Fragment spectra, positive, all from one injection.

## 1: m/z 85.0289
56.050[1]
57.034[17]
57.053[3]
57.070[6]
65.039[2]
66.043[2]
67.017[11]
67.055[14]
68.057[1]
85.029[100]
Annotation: Neutral losses: CO to 57.034. Retention time: 0.2 min.

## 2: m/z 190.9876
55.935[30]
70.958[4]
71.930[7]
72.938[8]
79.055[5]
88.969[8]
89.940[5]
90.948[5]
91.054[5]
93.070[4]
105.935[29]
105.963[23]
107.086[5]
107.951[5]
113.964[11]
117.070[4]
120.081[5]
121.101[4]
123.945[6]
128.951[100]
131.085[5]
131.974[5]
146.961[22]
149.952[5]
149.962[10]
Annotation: Reads as inorganic or metal-containing ion. Estimated probability 0.80. Retention time: 0.3 min.

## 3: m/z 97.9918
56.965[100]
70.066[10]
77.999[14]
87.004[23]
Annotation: Reads as magnesium adduct ion (MgC2H4NS+). Estimated probability 0.91. Retention time: 0.3 min.

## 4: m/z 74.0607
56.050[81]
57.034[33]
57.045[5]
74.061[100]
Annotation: Ion formula probably C3H8NO+. Estimated probability 0.89. Retention time: 0.4 min.
Peak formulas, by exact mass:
  74.061 = precursor
  57.034 = C3H5O+ (NH3 lost)
  56.050 = C3H6N+ (H2O lost)
Chance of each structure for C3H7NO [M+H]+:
  0.15 2-aminoprop-2-en-1-ol, C=C(N)CO
  0.11 N-Methylacetamide, CNC(C)=O
  0.09 Propanamide, CCC(N)=O
  0.08 3-aminoprop-2-en-1-ol, NC=CCO
  0.07 Aminoacetone, CC(=O)CN
  0.50 something else

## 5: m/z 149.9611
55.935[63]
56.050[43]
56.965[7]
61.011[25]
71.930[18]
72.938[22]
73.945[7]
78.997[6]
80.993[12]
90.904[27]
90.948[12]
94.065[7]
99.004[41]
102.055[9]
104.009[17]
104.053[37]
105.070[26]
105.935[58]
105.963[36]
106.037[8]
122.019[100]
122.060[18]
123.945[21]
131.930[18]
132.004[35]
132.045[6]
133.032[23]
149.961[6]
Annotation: No confident match or formula. Retention time: 0.4 min.

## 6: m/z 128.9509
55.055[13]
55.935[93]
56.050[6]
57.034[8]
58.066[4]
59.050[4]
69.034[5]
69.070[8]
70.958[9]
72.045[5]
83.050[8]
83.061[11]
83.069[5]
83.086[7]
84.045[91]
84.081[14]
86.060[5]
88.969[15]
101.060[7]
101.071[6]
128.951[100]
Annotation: Unknown. Retention time: 0.4 min.

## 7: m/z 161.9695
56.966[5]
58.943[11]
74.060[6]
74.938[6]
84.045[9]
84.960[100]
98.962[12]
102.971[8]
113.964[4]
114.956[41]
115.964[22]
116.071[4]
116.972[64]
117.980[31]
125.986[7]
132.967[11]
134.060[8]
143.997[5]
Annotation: Reads as inorganic or metal-containing ion. Estimated probability 0.80. Retention time: 0.4 min.

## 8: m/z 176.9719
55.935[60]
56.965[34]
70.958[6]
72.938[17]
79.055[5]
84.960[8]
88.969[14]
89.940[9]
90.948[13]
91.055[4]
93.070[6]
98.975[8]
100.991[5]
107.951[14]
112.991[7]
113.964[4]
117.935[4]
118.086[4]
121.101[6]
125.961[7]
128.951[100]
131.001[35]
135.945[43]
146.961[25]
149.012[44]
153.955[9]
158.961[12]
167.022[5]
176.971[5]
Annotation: Reads as inorganic or metal-containing ion. Estimated probability 0.80. Retention time: 0.4 min.

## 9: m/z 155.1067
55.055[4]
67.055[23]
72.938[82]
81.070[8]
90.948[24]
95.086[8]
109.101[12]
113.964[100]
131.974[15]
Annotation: C9H15O2+; most likely C9H14O2 as [M+H]+. No structure assigned. Much of the strong signal is not assigned to this ion. Retention time: 0.5 min.

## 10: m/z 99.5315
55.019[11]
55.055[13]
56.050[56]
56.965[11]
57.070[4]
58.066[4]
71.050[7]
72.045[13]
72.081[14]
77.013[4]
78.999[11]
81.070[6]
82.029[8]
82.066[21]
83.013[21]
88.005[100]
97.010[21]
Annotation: Unassigned. Retention time: 0.5 min.

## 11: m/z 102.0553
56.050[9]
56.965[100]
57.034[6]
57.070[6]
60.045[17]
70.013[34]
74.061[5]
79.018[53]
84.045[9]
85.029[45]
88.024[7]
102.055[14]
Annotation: Ion formula probably C4H8NO2+. Much of the strong signal is not assigned to this ion. Retention time: 0.5 min.

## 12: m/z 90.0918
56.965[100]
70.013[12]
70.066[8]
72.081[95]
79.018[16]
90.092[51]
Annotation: Neutral losses: H2O to 72.081. Retention time: 0.5 min.

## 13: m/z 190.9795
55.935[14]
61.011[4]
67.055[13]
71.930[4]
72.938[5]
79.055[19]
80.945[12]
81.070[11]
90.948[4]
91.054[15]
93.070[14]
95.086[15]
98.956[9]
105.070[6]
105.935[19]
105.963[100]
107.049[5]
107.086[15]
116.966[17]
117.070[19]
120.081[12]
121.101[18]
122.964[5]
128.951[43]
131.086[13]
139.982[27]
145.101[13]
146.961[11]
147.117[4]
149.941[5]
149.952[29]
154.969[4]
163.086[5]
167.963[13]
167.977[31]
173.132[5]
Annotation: Unknown. Retention time: 0.6 min.

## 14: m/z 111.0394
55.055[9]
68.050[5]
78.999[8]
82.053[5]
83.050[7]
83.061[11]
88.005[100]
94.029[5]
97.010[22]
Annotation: No annotation. Retention time: 0.6 min.

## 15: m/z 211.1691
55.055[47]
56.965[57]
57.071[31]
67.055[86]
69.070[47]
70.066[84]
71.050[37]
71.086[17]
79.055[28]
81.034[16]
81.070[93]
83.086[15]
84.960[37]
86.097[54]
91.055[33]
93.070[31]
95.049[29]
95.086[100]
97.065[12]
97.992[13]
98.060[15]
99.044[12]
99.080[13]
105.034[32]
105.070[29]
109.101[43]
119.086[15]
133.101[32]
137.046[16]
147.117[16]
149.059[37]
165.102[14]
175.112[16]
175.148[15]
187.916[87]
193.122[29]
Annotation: Neutral losses: 2 H2O to 175.148. By mass alone: 109.101 C8H13+, 99.080 C6H11O+, 99.044 C5H7O2+, 97.065 C6H9O+, 95.086 C7H11+, 95.049 C6H7O+, 93.070 C7H9+, 81.070 C6H9+, 81.034 C5H5O+, 79.055 C6H7+, 71.086 C5H11+. Retention time: 0.7 min.

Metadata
Instrument: Q Exactive Plus
Run type: blank
Method: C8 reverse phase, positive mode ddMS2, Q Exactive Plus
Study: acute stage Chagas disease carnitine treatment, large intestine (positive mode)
